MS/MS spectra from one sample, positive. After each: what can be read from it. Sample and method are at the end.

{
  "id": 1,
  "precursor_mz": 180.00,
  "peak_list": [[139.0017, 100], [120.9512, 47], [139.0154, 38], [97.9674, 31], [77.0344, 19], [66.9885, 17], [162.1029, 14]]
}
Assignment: Likely inorganic or metal-containing ion. A better scan would help confirm this. Estimated probability 0.78. Elutes at 422 s.

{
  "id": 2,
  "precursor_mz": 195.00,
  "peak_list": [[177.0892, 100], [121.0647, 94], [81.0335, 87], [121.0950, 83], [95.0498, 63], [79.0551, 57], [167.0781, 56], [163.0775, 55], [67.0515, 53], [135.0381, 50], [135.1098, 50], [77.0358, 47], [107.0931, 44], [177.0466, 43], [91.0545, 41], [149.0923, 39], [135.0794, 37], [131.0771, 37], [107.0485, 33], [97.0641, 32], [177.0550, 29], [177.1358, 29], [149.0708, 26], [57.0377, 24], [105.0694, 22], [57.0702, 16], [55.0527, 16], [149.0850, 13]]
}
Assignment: Unknown. Elutes at 423 s.

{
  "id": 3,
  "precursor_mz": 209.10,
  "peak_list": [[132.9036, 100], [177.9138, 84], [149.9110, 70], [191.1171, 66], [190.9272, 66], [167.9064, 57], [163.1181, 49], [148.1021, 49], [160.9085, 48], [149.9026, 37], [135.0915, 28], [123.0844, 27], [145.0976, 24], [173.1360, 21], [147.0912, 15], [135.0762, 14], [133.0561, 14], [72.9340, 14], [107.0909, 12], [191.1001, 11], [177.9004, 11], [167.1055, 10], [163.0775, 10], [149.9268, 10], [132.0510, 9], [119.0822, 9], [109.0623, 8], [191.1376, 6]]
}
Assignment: Likely inorganic or metal-containing ion. A better scan would help confirm this. Estimated probability 0.78. Elutes at 423 s.

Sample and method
Organism or sample type: Mus musculus
Acquired on: ABI Sciex 5600 TripleTOF
This injection: material: serum; genotype: wild type; treatment: untreated control; chromatography: Reversed phase; ACQUITY UPLC BEH C18 (100 x 2.1mm,1.7um)
Title: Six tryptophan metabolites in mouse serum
